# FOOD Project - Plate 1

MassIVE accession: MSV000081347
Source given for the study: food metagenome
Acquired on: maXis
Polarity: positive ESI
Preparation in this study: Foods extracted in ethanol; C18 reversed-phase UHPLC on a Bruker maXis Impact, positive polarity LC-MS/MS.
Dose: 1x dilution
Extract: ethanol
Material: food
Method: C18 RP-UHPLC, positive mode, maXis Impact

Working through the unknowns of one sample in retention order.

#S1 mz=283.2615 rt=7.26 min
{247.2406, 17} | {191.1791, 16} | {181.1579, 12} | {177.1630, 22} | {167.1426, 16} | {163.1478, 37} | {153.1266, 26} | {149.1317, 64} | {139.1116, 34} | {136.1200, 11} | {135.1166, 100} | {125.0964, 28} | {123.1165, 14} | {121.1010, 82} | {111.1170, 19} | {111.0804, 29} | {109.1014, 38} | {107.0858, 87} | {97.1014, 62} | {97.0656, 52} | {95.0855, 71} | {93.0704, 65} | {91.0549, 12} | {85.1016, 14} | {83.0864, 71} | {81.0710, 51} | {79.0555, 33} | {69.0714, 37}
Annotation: C18H35O2+; most likely C18H34O2 as [M+H]+. No structure assigned. Estimated probability 0.86.
Peak assignments: 69.0714 C5H9+; 79.0555 C6H7+; 81.0710 C6H9+; 83.0864 C6H11+; 85.1016 C6H13+; 91.0549 C7H7+; 93.0704 C7H9+; 95.0855 C7H11+; 97.0656 C6H9O+; 97.1014 C7H13+; 107.0858 C8H11+; 109.1014 C8H13+; 111.0804 C7H11O+; 111.1170 C8H15+; 121.1010 C9H13+; 123.1165 C9H15+; 125.0964 C8H13O+; 135.1166 C10H15+; 139.1116 C9H15O+; 149.1317 C11H17+; 153.1266 C10H17O+; 167.1426 C11H19O+; 181.1579 C12H21O+; 247.2406 C18H31+

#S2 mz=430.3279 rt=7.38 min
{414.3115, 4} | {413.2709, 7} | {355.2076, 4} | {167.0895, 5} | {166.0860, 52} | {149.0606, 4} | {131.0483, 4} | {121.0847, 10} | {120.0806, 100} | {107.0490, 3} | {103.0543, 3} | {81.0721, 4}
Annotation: Tentatively the lipid FA 18:1 amide of phenylalanine (C27H43NO3, [M+H]+). Estimated probability 0.53.
Peak assignments: 120.0806 C8H10N+; 131.0483 C9H7O+; 149.0606 C9H9O2+; 166.0860 C9H12NO2+

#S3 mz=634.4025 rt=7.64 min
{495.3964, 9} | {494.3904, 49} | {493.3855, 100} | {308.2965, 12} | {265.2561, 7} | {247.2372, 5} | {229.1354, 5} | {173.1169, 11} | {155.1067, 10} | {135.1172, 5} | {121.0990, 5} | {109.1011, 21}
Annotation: Tentative composition C32H61NO9P+.
Peak assignments: 109.1011 C8H13+; 135.1172 C10H15+; 155.1067 C9H15O2+; 173.1169 C9H17O3+; 265.2561 C18H33O+; 308.2965 C20H38NO+

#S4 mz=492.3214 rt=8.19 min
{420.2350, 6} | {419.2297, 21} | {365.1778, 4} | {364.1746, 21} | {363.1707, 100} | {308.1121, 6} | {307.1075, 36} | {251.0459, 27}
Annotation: Tentatively bis(2,4-ditert-butylphenyl) hydrogen phosphate, CC(C)(C)c1ccc(OP(=O)(O)Oc2ccc(C(C)(C)C)cc2C(C)(C)C)c(C(C)(C)C)c1 (C28H43O4P, [M+NH4]+). Likely class: Organic phosphoric acids and derivatives. Estimated probability 0.64.
Chance of each structure for C28H43O4P [M+NH4]+: bis(2,4-ditert-butylphenyl) hydrogen phosphate, CC(C)(C)c1ccc(OP(=O)(O)Oc2ccc(C(C)(C)C)cc2C(C)(C)C)c(C(C)(C)C)c1 (0.64); bis(2,6-ditert-butylphenyl) hydrogen phosphate, CC(C)(C)c1cccc(C(C)(C)C)c1OP(=O)(O)Oc1c(C(C)(C)C)cccc1C(C)(C)C (0.04); bis(3,5-ditert-butylphenyl) hydrogen phosphate, CC(C)(C)c1cc(OP(=O)(O)Oc2cc(C(C)(C)C)cc(C(C)(C)C)c2)cc(C(C)(C)C)c1 (0.03); none of these (0.29)
Peak assignments: 251.0459 C12H12O4P+; 307.1075 C16H20O4P+; 363.1707 C20H28O4P+

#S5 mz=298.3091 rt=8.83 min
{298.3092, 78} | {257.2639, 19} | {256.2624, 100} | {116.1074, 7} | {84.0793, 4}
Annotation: C19H40NO+; most likely C19H39NO as [M+H]+. No structure assigned. Estimated probability 0.99.
Chance of each structure for C19H39NO [M+H]+: Hexadecanoic acid propylamide, CCCCCCCCCCCCCCCC(=O)NCCC (0.15); Palmitoylisopropylamide, CCCCCCCCCCCCCCCC(=O)NC(C)C (0.09); none of these (0.76)
Peak assignments: 116.1074 C6H14NO+; 256.2624 C16H34NO+; 298.3092 C19H40NO+ precursor

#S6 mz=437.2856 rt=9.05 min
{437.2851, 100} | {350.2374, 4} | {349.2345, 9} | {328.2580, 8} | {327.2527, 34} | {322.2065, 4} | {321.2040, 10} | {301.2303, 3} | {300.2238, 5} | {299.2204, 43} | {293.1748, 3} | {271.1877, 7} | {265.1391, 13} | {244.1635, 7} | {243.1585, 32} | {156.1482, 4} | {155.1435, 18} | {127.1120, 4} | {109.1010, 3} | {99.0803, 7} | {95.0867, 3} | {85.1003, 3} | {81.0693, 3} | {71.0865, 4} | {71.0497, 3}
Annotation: Tentative composition C23H42NaO6+.
Peak assignments: 71.0497 C4H7O+; 71.0865 C5H11+; 85.1003 C6H13+; 95.0867 C7H11+; 99.0803 C6H11O+; 109.1010 C8H13+; 127.1120 C8H15O+; 155.1435 C10H19O+; 265.1391 C13H22NaO4+; 271.1877 C13H28NaO4+; 293.1748 C15H26NaO4+; 321.2040 C17H30NaO4+; 437.2851 C23H42NaO6+ precursor

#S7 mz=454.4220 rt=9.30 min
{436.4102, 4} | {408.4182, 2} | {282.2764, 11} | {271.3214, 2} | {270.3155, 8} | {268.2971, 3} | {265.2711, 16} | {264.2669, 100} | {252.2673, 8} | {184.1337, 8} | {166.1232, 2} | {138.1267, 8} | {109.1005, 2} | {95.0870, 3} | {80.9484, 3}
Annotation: Tentatively the lipid Cer 28:1;O2 (C28H55NO3, [M+H]+). Estimated probability 0.61.
Peak assignments: 138.1267 C9H16N+; 184.1337 C10H18NO2+; 252.2673 C17H34N+; 264.2669 C18H34N+; 270.3155 C18H40N+

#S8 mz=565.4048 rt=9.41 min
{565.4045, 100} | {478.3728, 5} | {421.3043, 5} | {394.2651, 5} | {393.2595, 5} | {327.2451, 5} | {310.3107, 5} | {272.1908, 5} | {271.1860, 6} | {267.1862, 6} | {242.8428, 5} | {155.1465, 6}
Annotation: Tentative composition C31H58NaO7+. Another ion of the same compound would help confirm this.

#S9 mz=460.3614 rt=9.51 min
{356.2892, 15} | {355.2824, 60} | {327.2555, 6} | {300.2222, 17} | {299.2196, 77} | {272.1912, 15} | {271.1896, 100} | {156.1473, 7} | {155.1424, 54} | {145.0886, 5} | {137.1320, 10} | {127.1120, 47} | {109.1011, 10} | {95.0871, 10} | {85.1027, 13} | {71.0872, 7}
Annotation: Tentative composition C25H50NO6+.
Peak assignments: 71.0872 C5H11+; 85.1027 C6H13+; 95.0871 C7H11+; 109.1011 C8H13+; 127.1120 C8H15O+; 137.1320 C10H17+; 155.1424 C10H19O+; 271.1896 C15H27O4+; 299.2196 C17H31O4+; 327.2555 C19H35O4+; 355.2824 C21H39O4+

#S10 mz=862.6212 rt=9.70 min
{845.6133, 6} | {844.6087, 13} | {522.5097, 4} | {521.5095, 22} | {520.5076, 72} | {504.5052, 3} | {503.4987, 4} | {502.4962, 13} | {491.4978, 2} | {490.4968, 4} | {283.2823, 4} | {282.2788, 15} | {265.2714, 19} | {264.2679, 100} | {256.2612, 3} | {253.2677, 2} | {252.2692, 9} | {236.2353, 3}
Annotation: Likely the lipid Hex2Cer 34:1;O2 (C46H87NO13, [M+H]+). Estimated probability 0.70.
Peak assignments: 252.2692 C17H34N+; 264.2679 C18H34N+; 282.2788 C18H36NO+; 502.4962 C34H64NO+; 520.5076 C34H66NO2+; 844.6087 C46H86NO12+

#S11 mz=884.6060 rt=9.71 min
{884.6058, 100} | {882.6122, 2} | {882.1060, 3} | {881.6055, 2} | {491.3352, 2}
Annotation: Composition C46H87NNaO13+; not identified further. Another ion of the same compound would help confirm this.

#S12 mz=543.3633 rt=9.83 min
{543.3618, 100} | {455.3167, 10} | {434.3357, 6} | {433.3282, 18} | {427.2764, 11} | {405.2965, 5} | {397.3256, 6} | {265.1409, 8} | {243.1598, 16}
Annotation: Tentative composition C31H52NaO6+.
Peak assignments: 265.1409 C13H22NaO4+; 397.3256 C22H46NaO4+; 543.3618 C31H52NaO6+ precursor

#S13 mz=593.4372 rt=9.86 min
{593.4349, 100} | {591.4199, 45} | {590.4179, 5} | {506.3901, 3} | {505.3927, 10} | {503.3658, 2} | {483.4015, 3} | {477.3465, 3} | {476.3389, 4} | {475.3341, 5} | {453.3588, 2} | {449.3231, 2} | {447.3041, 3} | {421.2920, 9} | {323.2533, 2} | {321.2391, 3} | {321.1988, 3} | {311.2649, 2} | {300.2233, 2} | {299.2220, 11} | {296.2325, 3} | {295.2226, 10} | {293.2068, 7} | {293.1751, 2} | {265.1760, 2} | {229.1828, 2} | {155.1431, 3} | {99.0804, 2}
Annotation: Tentative composition C33H62NaO7+. This scan alone may not settle the call.

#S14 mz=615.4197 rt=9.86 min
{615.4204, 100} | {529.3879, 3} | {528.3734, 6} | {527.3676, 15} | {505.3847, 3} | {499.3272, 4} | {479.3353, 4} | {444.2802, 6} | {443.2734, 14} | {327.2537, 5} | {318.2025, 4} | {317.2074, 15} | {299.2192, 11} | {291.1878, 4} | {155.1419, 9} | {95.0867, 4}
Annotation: Tentative composition C35H60NaO7+.
Peak assignments: 95.0867 C7H11+; 155.1419 C10H19O+; 317.2074 C18H30NaO3+; 443.2734 C25H40NaO5+; 527.3676 C31H52NaO5+; 615.4204 C35H60NaO7+ precursor

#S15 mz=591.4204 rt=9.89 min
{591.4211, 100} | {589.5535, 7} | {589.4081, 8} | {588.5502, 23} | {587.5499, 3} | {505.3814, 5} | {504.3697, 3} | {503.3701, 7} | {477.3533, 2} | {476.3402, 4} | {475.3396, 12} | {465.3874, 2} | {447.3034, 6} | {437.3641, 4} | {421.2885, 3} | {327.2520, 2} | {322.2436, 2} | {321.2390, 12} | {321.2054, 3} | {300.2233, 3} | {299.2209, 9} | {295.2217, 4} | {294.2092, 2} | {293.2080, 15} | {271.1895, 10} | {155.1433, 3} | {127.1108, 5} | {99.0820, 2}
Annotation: Tentative composition C33H60NaO7+. This scan alone may not settle the call. Estimated probability 0.73.
Peak assignments: 99.0820 C6H11O+; 127.1108 C8H15O+; 155.1433 C10H19O+; 293.2080 C16H30NaO3+; 321.2390 C18H34NaO3+; 465.3874 C27H54NaO4+; 475.3396 C27H48NaO5+; 591.4211 C33H60NaO7+ precursor

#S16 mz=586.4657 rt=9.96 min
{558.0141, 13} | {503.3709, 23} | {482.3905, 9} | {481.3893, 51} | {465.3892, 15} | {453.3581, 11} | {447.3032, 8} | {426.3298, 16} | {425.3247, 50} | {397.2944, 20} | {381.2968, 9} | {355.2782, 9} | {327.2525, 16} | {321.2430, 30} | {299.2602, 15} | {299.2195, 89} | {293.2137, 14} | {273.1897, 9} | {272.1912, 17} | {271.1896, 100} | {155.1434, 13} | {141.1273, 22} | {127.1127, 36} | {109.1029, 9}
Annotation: Tentative composition C33H64NO7+. Another ion of the same compound would help confirm this. Estimated probability 0.71.
Peak assignments: 109.1029 C8H13+; 127.1127 C8H15O+; 141.1273 C9H17O+; 155.1434 C10H19O+; 271.1896 C15H27O4+; 293.2137 C18H29O3+; 299.2195 C17H31O4+; 299.2602 C18H35O3+; 321.2430 C20H33O3+; 327.2525 C19H35O4+; 381.2968 C23H41O4+; 397.2944 C23H41O5+; 425.3247 C25H45O5+; 453.3581 C27H49O5+; 481.3893 C29H53O5+

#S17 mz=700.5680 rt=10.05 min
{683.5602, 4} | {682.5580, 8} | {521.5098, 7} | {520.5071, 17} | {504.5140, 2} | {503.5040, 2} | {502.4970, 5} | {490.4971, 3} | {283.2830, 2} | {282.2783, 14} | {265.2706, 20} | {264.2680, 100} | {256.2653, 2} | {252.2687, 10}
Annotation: Likely the lipid HexCer 34:1;O2 (C40H77NO8, [M+H]+). Estimated probability 0.82.
Peak assignments: 252.2687 C17H34N+; 264.2680 C18H34N+; 282.2783 C18H36NO+; 502.4970 C34H64NO+; 520.5071 C34H66NO2+; 682.5580 C40H76NO7+

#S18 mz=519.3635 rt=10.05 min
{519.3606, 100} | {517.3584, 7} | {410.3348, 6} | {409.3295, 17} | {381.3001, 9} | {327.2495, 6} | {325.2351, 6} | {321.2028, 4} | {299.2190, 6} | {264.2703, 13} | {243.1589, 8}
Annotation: Tentative composition C29H52NaO6+.
Peak assignments: 299.2190 C15H32NaO4+; 321.2028 C17H30NaO4+; 327.2495 C17H36NaO4+

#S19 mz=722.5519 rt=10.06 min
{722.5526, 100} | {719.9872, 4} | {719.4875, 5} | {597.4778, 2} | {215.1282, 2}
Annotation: Composition C40H77NNaO8+; not identified further. Another ion of the same compound would help confirm this.
